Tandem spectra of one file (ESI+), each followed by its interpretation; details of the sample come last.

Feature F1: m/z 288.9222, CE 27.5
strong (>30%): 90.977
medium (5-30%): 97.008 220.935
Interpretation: Likely inorganic or metal-containing ion. This scan alone may not settle the call. (p = 0.78). RT = 121 s

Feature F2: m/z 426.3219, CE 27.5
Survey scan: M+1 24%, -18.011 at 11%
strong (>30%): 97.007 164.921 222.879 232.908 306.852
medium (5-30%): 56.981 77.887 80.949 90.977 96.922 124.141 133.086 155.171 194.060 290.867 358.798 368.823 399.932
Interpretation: Tentative composition C24H44NO5+. This ion alone may not settle the call. Much of the strong signal is not assigned to this ion. RT = 125 s

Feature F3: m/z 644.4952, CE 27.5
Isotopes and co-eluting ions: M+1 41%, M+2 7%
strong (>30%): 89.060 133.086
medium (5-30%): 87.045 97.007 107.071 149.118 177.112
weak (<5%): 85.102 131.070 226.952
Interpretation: Likely formula C32H66O11 ([M+NH4]+, ion C32H70NO11+). Class: Organooxygen compounds. (p = 0.87). RT = 125 s.
Fragment ions: m/z 87.045 C4H7O2+; m/z 89.060 C4H9O2+; m/z 107.071 C4H11O3+; m/z 133.086 C6H13O3+; m/z 149.118 C7H17O3+; m/z 177.112 C8H17O4+
Structure candidates for C32H66O11 [M+NH4]+, most likely first: 0.37 CCCCCCCCCCCCOCCOCCOCCOCCOCCOCCOCCOCCOCCOCCO; 0.06 CC(C)CC(C)CC(CC(C)C)OCCOCCOCCOCCOCCOCCOCCOCCOCCOCCO; 0.04 CCCCCCCCCCC(C)OCCOCCOCCOCCOCCOCCOCCOCCOCCOCCO (in silico); 0.53 none of these

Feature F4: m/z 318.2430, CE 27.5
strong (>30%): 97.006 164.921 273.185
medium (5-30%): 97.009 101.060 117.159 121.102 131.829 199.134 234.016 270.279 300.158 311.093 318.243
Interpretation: Tentative composition C20H32NO2+. Much of the strong signal is not assigned to this ion. The spectrum may be mixed. RT = 121 s

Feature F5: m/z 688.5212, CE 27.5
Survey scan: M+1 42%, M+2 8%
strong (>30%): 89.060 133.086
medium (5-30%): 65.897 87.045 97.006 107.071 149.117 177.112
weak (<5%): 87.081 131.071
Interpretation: Likely formula C34H70O12 ([M+NH4]+, ion C34H74NO12+). Class: Organooxygen compounds. (p = 0.85). RT = 122 s.
Fragment ions: m/z 87.045 C4H7O2+; m/z 89.060 C4H9O2+; m/z 107.071 C4H11O3+; m/z 131.071 C6H11O3+; m/z 133.086 C6H13O3+; m/z 149.117 C7H17O3+; m/z 177.112 C8H17O4+
Structure candidates for C34H70O12 [M+NH4]+, most likely first: 0.36 CCCCCCCCCCCCOCCOCCOCCOCCOCCOCCOCCOCCOCCOCCOCCO; 0.04 CCCCCCCCCCC(C)OCCOCCOCCOCCOCCOCCOCCOCCOCCOCCOCCO (in silico); 0.60 none of these

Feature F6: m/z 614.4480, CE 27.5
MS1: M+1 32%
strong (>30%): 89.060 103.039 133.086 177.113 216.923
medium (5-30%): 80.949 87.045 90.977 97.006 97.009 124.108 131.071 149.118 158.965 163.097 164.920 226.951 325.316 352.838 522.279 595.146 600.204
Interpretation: Likely formula C30H60O11 ([M+NH4]+, ion C30H64NO11+). Class: Carboxylic acids and derivatives. (p = 0.87). RT = 123 s.
Fragment ions: m/z 87.045 C4H7O2+; m/z 89.060 C4H9O2+; m/z 103.039 C4H7O3+; m/z 131.071 C6H11O3+; m/z 133.086 C6H13O3+; m/z 149.118 C7H17O3+; m/z 163.097 C7H15O4+; m/z 177.113 C8H17O4+
Structure candidates for C30H60O11 [M+NH4]+, most likely first: 0.24 CCCCCCCCCCCCOCCOCCOCCOCCOCCOCCOCCOCCOCC(=O)O; 0.19 CCCCCCCCOCCOCCOCCOCCOCCOCCOCCOCCOCC(=O)OC(C)(C)C; 0.57 none of these

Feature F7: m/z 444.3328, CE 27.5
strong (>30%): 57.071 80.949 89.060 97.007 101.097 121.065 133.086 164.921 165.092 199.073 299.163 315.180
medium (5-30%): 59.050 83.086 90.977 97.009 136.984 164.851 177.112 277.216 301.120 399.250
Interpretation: Composition C24H46NO6+; not identified further. The spectrum may be mixed. RT = 121 s

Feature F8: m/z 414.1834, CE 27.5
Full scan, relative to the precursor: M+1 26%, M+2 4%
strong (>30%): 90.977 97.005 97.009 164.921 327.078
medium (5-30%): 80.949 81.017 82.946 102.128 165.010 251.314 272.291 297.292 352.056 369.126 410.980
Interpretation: Losses from the precursor: C2H7N to 369.126. Small ions: 102.128 C6H16N+. RT = 125 s

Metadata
Species: Homo sapiens
Instrument: Thermo Q Exactive Orbitrap
Treatment: adipogenic differentiation cocktail
Material: Adipocyte spheroids
Time: day 6
Strain: TERT-hWA
Extract: ACN phase
Method: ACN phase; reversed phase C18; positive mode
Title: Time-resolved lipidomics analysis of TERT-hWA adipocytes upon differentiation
